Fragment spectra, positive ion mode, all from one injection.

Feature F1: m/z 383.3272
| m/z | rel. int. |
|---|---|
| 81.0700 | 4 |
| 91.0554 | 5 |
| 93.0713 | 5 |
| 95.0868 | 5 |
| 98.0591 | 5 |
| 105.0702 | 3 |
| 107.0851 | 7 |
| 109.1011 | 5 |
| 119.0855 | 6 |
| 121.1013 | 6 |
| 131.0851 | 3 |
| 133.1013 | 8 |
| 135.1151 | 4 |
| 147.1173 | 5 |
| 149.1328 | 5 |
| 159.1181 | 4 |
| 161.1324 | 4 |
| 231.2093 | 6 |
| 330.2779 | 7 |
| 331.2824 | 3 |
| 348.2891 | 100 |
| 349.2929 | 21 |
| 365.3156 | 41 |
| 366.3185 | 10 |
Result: Ion C22H43N2O3+, likely [M+H]+ of C22H42N2O3; structure open. Estimated probability 0.84. tR 297 s.

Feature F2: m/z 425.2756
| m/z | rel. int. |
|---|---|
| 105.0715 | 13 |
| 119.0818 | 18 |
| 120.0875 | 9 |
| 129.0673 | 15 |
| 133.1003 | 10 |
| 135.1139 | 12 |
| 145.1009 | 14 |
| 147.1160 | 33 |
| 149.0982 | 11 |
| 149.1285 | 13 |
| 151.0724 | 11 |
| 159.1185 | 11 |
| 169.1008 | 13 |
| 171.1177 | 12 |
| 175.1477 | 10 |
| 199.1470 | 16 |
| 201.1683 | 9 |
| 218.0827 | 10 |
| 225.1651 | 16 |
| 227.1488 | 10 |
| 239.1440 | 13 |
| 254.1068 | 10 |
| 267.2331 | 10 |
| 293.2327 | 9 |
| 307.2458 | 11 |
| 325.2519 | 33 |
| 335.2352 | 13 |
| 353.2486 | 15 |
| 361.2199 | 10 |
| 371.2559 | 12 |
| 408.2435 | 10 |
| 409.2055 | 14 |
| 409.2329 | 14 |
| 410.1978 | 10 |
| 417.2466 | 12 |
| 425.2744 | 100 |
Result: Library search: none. Formula: undetermined. Precursor loses C5H8O4 to 293.2327. By mass alone: 169.1008 C13H13+, 147.1160 C11H15+, 145.1009 C11H13+, 133.1003 C10H13+. tR 347 s.

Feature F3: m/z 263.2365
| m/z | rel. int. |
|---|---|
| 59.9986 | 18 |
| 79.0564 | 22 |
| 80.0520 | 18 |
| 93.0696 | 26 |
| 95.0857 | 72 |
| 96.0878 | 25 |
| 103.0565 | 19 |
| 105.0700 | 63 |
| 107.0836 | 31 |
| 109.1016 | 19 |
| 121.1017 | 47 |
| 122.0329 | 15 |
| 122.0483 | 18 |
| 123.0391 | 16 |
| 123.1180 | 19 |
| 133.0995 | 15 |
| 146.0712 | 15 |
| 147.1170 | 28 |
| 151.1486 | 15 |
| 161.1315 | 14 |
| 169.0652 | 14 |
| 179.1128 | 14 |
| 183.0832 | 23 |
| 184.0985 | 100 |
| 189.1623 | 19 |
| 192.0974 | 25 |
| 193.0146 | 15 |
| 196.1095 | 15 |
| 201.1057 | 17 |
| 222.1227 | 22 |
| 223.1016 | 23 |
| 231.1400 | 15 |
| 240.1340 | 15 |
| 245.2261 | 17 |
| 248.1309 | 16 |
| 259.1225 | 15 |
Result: Peaks explained: 105.0700 C8H9+, 95.0857 C7H11+. Best ion formula, uncertain: C18H31O+. Much of the strong signal is not assigned to this ion. tR 402 s.

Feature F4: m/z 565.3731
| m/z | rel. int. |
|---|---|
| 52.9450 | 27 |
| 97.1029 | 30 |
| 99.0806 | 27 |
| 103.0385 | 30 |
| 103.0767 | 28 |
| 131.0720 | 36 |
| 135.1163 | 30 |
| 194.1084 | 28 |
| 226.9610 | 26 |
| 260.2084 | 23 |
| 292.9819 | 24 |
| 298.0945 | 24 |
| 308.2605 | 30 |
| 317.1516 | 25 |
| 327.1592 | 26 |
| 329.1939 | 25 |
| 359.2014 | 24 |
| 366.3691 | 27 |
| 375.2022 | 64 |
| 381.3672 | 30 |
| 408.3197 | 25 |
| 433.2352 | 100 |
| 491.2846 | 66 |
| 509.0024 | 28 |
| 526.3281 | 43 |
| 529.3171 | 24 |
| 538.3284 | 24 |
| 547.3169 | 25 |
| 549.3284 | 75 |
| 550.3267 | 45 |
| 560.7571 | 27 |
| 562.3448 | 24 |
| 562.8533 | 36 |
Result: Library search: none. Formula: undetermined. By mass alone: 135.1163 C10H15+, 103.0385 C4H7O3+, 99.0806 C6H11O+. tR 450 s.

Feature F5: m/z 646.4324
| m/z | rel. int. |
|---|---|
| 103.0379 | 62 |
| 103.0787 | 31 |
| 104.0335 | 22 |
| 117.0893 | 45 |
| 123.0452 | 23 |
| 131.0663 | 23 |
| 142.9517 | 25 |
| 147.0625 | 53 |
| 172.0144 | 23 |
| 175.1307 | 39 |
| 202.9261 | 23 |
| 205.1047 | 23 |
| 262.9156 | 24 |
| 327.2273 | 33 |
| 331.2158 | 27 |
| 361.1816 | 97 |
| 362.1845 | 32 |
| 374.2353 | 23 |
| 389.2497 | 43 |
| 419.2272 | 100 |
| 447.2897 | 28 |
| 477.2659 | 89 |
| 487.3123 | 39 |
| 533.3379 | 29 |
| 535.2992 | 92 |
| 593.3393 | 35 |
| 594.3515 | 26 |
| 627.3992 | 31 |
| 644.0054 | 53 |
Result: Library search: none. Formula: undetermined. By mass alone: 104.0335 C3H6NO3+, 103.0379 C4H7O3+. tR 476 s.

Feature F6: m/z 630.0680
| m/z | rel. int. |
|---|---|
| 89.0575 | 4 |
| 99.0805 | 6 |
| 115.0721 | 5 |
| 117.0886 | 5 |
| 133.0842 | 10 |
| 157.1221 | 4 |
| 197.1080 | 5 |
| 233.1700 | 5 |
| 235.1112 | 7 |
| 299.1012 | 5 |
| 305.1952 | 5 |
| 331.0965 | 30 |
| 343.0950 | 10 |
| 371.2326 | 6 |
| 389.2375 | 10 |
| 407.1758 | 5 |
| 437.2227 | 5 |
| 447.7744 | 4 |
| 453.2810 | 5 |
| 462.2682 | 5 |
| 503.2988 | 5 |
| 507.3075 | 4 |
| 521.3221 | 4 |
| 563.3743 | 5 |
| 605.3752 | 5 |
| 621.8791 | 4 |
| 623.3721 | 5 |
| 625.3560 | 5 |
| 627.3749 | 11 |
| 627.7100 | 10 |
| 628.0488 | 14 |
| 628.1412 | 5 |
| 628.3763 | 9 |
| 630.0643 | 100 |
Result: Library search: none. Formula: undetermined. By mass alone: 157.1221 C9H17O2+, 99.0805 C6H11O+. tR 534 s.

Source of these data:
Source: Mus musculus
MS platform: maXis
Time: day after treatment: d14
Method: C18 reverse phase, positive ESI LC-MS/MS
Treatment stage: Post-treatment
Treatment: drinking water only (control)
Material: feces
Tags: Metabolomics
